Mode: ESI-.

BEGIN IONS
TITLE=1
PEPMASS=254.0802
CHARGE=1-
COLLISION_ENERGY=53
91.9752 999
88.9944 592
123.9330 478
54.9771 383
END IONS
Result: The ion is C9H17ClNO5-. A better scan would help confirm this. Retention 109 s.

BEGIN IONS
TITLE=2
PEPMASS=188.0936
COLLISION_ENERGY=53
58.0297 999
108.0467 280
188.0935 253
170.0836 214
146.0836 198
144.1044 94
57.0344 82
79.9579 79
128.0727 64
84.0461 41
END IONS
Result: C8H14NO4-; most likely C8H15NO4 as [M-H]-. No structure assigned. Class: Carboxylic acids and derivatives. Retention 109 s.
Peak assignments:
  188.0935: precursor
  170.0836: C8H12NO3-
  146.0836: C6H12NO3-
  144.1044: C7H14NO2-
  128.0727: C6H10NO2-
  108.0467: C6H6NO-
  84.0461: C4H6NO-
  58.0297: C2H4NO-
  57.0344: C3H5O-

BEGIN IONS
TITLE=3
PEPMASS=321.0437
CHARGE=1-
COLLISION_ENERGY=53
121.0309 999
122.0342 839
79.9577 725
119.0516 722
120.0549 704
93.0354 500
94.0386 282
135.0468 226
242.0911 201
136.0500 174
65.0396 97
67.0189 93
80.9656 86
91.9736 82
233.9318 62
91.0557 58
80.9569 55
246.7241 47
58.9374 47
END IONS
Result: C15H13O6S-; most likely C15H14O6S as [M-H]-. No structure assigned. Retention 111 s.

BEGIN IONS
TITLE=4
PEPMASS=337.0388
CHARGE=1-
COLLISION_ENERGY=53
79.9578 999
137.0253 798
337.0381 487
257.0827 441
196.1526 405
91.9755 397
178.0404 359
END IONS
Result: C15H13O7S-; most likely C15H14O7S as [M-H]-. No structure assigned. A better scan would help confirm this. Retention 115 s.
Peak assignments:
  337.0381: precursor
  257.0827: C15H13O4-
  137.0253: C7H5O3-

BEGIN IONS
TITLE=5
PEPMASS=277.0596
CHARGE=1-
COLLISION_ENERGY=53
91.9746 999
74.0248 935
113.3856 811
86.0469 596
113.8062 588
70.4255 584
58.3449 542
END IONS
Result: Best ion formula, uncertain: C7H17O9S-. A better scan would help confirm this. Much of the strong signal is not assigned to this ion. Retention 115 s.

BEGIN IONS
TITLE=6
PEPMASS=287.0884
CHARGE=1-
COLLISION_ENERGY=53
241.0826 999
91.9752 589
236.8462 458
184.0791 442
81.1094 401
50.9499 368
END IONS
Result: Best ion formula, uncertain: C11H15N2O7-. A better scan would help confirm this. Much of the strong signal is not assigned to this ion. Retention 115 s.

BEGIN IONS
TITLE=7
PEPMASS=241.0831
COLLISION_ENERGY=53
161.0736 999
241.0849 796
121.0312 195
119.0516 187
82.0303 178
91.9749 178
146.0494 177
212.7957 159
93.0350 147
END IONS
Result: Best ion formula, uncertain: C10H13N2O5-. This ion alone may not settle the call. Retention 115 s.

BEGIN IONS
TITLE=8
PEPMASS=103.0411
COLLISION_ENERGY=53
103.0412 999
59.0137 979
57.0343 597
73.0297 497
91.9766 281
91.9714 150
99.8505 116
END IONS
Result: No confident formula. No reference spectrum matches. Retention 118 s.

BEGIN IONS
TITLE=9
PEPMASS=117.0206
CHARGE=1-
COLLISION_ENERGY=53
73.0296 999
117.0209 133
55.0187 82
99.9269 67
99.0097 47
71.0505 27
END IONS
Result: No confident formula. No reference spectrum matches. Retention 118 s.

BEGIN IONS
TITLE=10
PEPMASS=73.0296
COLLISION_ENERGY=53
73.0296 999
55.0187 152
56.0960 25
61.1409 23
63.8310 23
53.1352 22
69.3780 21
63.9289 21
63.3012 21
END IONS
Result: Best ion formula, uncertain: C3H5O2-. A better scan would help confirm this. Retention 118 s.

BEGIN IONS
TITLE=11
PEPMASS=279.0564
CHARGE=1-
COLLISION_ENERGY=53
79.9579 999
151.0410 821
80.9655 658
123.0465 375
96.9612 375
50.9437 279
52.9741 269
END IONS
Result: Likely inorganic or metal-containing ion. Retention 118 s.

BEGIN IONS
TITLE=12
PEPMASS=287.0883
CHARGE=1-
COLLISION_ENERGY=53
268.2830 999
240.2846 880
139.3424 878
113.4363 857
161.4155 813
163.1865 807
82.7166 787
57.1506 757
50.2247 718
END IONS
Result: Best ion formula, uncertain: C11H15N2O7-. A better scan would help confirm this. Much of the strong signal is not assigned to this ion. Retention 119 s.

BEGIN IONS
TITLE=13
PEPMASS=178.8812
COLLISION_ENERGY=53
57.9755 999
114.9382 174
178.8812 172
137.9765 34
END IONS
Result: Likely inorganic or metal-containing ion. A better scan would help confirm this. Retention 121 s.

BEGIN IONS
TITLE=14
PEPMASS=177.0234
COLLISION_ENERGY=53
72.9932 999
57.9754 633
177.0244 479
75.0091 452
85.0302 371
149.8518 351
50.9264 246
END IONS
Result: Best ion formula, uncertain: C7H5N4S-. A better scan would help confirm this. Much of the strong signal is not assigned to this ion. Retention 122 s.

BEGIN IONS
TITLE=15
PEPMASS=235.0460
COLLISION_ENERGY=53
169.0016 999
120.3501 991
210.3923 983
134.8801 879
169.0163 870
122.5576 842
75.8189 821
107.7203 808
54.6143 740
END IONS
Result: The ion is C8H11O8-. A better scan would help confirm this. Much of the strong signal is not assigned to this ion. Retention 125 s.

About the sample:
Organism or sample type: Rattus norvegicus
MS platform: Thermo Q Exactive Orbitrap
Time: 3 weeks treatment
Health: control (group housed)
Material: serum
Treatment: vehicle (saline)
Sample: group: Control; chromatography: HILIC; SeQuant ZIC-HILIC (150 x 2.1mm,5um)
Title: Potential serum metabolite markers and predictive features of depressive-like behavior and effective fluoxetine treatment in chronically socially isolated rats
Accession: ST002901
